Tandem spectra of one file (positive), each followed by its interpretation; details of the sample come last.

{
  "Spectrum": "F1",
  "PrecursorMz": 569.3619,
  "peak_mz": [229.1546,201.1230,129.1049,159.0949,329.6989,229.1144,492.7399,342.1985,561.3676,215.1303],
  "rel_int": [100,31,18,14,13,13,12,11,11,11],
  "label": ["","","","","","C5H17N4O6+","","C11H28N5O7+","",""]
}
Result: Tentative composition C27H49N6O7+. A better scan would help confirm this. RT = 4.5 min

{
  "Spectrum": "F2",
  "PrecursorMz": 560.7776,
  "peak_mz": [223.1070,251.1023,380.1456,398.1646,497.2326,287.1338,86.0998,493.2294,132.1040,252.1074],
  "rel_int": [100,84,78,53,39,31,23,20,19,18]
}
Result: Low-mass fragments fit 132.1040 C6H14NO2+. Formula: undetermined. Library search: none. RT = 4.0 min

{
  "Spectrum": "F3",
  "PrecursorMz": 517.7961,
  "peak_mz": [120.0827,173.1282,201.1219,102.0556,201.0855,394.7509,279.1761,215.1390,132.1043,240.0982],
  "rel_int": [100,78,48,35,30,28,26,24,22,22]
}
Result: Low-mass fragments fit 132.1043 C6H14NO2+, 102.0556 C4H8NO2+. Formula: undetermined. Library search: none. RT = 3.9 min

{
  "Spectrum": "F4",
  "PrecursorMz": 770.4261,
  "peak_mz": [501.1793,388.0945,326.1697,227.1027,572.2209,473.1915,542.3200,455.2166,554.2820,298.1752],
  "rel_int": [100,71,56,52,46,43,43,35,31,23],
  "label": ["C21H29N2O12+","","","","C23H34N5O12+","","","","",""]
}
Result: Likely formula C35H59N7O12 ([M+H]+, ion C35H60N7O12+). RT = 3.8 min

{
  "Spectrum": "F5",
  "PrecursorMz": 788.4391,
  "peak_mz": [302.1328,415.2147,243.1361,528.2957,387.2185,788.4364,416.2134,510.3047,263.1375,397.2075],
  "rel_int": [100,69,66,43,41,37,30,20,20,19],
  "label": ["","","","","","precursor","","","C9H19N4O5+",""]
}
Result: Likely formula C35H61N7O13 ([M+H]+, ion C35H62N7O13+). A better scan would help confirm this. RT = 4.1 min

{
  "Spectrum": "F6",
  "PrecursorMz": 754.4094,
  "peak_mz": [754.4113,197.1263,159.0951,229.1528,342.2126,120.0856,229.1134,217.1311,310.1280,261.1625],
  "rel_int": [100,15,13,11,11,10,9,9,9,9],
  "label": ["precursor","","","C9H22N2NaO3+","","","","","",""]
}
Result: Likely formula C36H57N7O9 ([M+Na]+, ion C36H57N7NaO9+). This ion alone may not settle the call. RT = 4.2 min

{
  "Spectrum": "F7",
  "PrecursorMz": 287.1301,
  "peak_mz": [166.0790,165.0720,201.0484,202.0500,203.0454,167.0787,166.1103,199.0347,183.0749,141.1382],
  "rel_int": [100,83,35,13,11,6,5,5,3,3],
  "label": ["","C13H9+","C13H10Cl+ from *C(c1ccccc1)c1ccc(Cl)cc1","","","","","","",""]
}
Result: [M+H]+ of C17H19ClN2, probably 1-[(4-Chlorophenyl)phenylmethyl]piperazine, Clc1ccc(C(c2ccccc2)N2CCNCC2)cc1. Likely class: Benzene and substituted derivatives. RT = 4.9 min.
Ranked candidates for C17H19ClN2 [M+H]+: 1-[(4-Chlorophenyl)phenylmethyl]piperazine, Clc1ccc(C(c2ccccc2)N2CCNCC2)cc1, p=0.85; none of these, p=0.15

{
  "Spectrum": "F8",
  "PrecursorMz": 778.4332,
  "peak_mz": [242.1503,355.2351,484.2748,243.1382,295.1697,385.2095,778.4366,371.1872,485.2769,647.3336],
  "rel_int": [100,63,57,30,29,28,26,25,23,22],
  "label": ["C11H20N3O3+","","","","","","precursor","","","C32H47N4O10+"]
}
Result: Likely formula C37H59N7O11 ([M+H]+, ion C37H60N7O11+). RT = 4.1 min

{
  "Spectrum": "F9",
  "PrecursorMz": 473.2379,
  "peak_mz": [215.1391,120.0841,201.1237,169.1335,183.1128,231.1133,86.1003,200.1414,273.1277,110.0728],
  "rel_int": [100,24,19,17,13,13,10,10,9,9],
  "label": ["C10H19N2O3+","","C9H17N2O3+","C9H17N2O+","C9H15N2O2+","C13H15N2O2+","","C9H18N3O2+","C15H17N2O3+","C5H8N3+"]
}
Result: Likely formula C24H32N4O6 ([M+H]+, ion C24H33N4O6+). A better scan would help confirm this. RT = 4.0 min.
Ranked candidates for C24H32N4O6 [M+H]+: CC(C)C(NC(=O)C1CCCN1C(=O)C(Cc1ccccc1)NC(=O)C1CCC(=O)N1)C(=O)O (in silico), p=0.14; none of these, p=0.86

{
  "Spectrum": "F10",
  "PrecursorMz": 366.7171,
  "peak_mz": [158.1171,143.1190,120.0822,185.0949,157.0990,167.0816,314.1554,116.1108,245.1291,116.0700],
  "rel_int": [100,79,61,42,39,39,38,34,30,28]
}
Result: Low-mass fragments fit 120.0822 C8H10N+, 116.0700 C5H10NO2+. Possible markers: 120.0822 (phenylalanine immonium). Formula: undetermined. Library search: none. RT = 4.2 min

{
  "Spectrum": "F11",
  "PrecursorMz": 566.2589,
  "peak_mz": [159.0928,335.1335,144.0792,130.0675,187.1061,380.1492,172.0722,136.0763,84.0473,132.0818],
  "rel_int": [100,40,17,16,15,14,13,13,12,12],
  "label": ["C10H11N2+","","","C9H8N+","C6H16N2NaO3+","","C6H10N3O3+","C8H10NO+","","C9H10N+"]
}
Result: Tentative composition C27H37N5NaO7+. This ion alone may not settle the call. RT = 4.2 min

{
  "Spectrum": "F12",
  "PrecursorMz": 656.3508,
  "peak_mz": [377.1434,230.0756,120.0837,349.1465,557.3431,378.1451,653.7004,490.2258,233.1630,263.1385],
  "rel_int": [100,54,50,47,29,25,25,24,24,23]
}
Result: Formula: undetermined. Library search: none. RT = 4.1 min

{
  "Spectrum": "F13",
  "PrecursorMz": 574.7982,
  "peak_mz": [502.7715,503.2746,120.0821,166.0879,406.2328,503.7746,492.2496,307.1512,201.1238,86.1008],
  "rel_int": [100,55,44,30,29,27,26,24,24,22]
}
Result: Low-mass fragments fit 120.0821 C8H10N+. Possible markers: 120.0821 (phenylalanine immonium). Formula: undetermined. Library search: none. RT = 3.7 min

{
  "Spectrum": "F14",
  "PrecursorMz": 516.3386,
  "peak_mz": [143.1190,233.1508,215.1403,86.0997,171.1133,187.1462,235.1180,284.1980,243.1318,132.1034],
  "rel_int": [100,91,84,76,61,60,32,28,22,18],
  "label": ["C7H15N2O+","C10H21N2O4+","C10H19N2O3+","","C8H15N2O2+","C9H19N2O2+","","C14H26N3O3+","C6H19N4O6+","C6H14NO2+"]
}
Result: Tentative composition C24H46N5O7+. RT = 4.0 min

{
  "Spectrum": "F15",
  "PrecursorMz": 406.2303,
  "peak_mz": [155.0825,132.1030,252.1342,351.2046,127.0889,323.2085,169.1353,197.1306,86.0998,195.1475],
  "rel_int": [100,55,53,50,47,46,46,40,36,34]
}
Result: Low-mass fragments fit 127.0889 C6H11N2O+. Formula: undetermined. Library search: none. RT = 3.9 min

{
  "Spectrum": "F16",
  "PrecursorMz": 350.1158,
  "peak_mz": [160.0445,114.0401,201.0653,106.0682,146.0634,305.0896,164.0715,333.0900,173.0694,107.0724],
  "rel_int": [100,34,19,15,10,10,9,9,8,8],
  "label": ["C6H10NO2S+","","C11H9N2O2+","C4H12NS+","C6H12NOS+","","C9H10NO2+","C16H17N2O4S+ (NH3 lost)","","C4H11O3+"]
}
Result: [M+H]+ of C16H19N3O4S; a weak lead is Ampicillin, CC1(C)SC2C(NC(=O)C(N)c3ccccc3)C(=O)N2C1C(=O)O or something close to it. Likely class: Lactams. RT = 4.4 min.
Ranked candidates for C16H19N3O4S [M+H]+: Ampicillin, CC1(C)SC2C(NC(=O)C(N)c3ccccc3)C(=O)N2C1C(=O)O, p=0.58; Penicillin T, CC1(C)SC2C(NC(=O)Cc3ccc(N)cc3)C(=O)N2C1C(=O)O, p=0.06; CC1(C)SC(C2NC(=O)C(c3ccccc3)NC2=O)NC1C(=O)O, p=0.05; CC1(C)SC2C(NC(=O)Cc3ccccc3N)C(=O)N2C1C(=O)O, p=0.04; none of these, p=0.27

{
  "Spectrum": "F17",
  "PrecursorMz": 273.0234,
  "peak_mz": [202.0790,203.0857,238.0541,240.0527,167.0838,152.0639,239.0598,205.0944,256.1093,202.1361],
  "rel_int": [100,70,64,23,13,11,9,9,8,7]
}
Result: Tentative formulas, best first: C16H11Cl2+ (44% of fragment height). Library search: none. RT = 4.3 min

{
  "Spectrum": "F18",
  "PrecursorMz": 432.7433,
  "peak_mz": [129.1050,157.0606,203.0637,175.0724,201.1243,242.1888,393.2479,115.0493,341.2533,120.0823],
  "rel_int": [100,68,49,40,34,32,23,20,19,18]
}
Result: Low-mass fragments fit 120.0823 C8H10N+, 115.0493 C4H7N2O2+. Possible markers: 120.0823 (phenylalanine immonium). Formula: undetermined. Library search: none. RT = 3.7 min

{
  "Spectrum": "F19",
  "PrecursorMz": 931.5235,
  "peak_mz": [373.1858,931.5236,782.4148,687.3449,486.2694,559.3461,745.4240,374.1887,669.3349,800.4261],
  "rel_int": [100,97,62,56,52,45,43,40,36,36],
  "label": ["","precursor","","","","","","","","C39H58N7O11+"]
}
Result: [M+H]+ of C44H70N10O12; a weak lead is CC(C)CC(NC(=O)C(CC(C)C)NC(=O)C(CO)NC(=O)CNC(=O)CNC(=O)C(CC(C)C)NC(=O)C(Cc1c[nH]c2ccccc12)NC(=O)C(NC(=O)C(N)CO)C(C)C)C(=O)O or something close to it. Likely class: Polypeptides. RT = 4.4 min

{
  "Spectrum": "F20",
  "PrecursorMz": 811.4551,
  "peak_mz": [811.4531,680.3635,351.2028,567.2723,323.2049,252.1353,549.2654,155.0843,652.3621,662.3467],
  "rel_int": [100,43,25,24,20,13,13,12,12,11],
  "label": ["precursor","","","","","C12H18N3O3+","","","",""]
}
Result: Tentative composition C37H63N8O12+. RT = 3.9 min

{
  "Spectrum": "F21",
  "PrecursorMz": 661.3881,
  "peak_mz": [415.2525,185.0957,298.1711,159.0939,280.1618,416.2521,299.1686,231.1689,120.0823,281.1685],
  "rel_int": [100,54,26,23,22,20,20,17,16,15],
  "label": ["","","","C10H11N2+","C9H22N5O5+","C18H34N5O6+","","","C8H10N+","C18H21N2O+"]
}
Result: Likely formula C33H52N6O8 ([M+H]+, ion C33H53N6O8+). A better scan would help confirm this. RT = 4.0 min

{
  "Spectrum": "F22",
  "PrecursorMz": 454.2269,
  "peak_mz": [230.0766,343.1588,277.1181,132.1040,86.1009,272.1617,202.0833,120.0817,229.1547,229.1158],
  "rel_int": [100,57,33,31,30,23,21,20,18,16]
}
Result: Low-mass fragments fit 132.1040 C6H14NO2+. Formula: undetermined. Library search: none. RT = 4.0 min

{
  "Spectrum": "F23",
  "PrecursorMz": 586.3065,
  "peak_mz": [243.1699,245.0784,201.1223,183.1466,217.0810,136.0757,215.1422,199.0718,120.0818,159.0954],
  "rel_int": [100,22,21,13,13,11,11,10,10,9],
  "label": ["","C9H13N2O6+","","","","C8H10NO+","","C8H11N2O4+","C8H10N+",""]
}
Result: Tentative composition C26H44N5O10+. RT = 3.8 min

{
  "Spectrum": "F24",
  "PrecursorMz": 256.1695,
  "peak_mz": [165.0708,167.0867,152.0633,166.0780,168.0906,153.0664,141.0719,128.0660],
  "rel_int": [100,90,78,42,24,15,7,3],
  "label": ["","C13H11+ (C4H11NO lost)","","","","","C11H9+",""]
}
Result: The ion is C17H22NO+. Likely class: Benzene and substituted derivatives. RT = 4.4 min

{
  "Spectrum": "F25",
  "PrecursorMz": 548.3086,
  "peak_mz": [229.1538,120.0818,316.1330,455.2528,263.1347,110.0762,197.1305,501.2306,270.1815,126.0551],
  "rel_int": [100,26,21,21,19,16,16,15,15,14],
  "label": ["","C8H10N+","C16H18N3O4+","","C9H19N4O5+","","C10H17N2O2+","","","C6H8NO2+"]
}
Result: Tentative composition C27H42N5O7+. This ion alone may not settle the call. RT = 3.9 min

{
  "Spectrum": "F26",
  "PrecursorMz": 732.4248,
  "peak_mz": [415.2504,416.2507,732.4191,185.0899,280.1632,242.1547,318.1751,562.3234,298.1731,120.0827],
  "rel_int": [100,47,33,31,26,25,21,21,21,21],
  "label": ["","","","","C9H22N5O5+","C16H20NO+","","","C9H24N5O6+","C8H10N+"]
}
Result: Likely formula C36H57N7O9 ([M+H]+, ion C36H58N7O9+). A better scan would help confirm this. RT = 4.1 min

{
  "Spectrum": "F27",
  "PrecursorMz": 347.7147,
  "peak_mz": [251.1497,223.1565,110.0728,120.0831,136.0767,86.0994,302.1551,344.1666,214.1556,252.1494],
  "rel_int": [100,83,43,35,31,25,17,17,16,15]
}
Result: Formula: undetermined. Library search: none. RT = 3.7 min

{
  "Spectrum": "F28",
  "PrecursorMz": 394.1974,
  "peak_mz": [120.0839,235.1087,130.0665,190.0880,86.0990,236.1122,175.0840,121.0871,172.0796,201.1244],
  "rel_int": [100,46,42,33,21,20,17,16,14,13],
  "label": ["","C12H15N2O3+","C9H8N+","C11H12NO2+","","","","","","C9H17N2O3+"]
}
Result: Likely formula C19H27N3O6 ([M+H]+, ion C19H28N3O6+). A better scan would help confirm this. RT = 3.7 min.
Ranked candidates for C19H27N3O6 [M+H]+: Asp-Phe-Leu, CC(C)CC(NC(=O)C(Cc1ccccc1)NC(=O)C(N)CC(=O)O)C(=O)O, p=0.07; Phe-Asp-Leu, CC(C)CC(NC(=O)C(CC(=O)O)NC(=O)C(N)Cc1ccccc1)C(=O)O, p=0.06; Phe-Asp-Ile, CCC(C)C(NC(=O)C(CC(=O)O)NC(=O)C(N)Cc1ccccc1)C(=O)O, p=0.05; Leu-Phe-Asp, CC(C)CC(N)C(=O)NC(Cc1ccccc1)C(=O)NC(CC(=O)O)C(=O)O, p=0.04; none of these, p=0.78

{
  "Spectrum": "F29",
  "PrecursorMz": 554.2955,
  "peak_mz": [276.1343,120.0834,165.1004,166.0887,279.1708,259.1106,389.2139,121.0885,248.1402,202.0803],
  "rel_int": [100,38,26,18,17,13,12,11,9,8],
  "label": ["","","","C9H12NO2+","","C14H15N2O3+","C26H29O3+","","C13H18N3O2+",""]
}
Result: Tentative composition C29H40N5O6+. RT = 4.3 min

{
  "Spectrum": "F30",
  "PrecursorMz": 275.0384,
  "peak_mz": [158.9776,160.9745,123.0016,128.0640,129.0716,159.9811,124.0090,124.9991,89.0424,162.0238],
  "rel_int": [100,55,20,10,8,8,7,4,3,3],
  "label": ["C7H5Cl2+","","C7H4Cl+","","C10H9+","","","","",""]
}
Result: Tentative composition C16H13Cl2+. RT = 5.1 min

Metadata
Sample origin: Homo sapiens
Instrument: maXis
Study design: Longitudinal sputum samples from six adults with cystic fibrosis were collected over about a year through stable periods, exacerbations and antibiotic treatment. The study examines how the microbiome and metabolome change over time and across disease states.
Material: sputum
Method: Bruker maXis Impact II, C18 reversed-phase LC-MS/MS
Clinical group: cystic fibrosis
Extract: ethyl acetate and methanol
Study: Longitudinal CF Sputum Samples
Tags: Cystic Fibrosis
Accession: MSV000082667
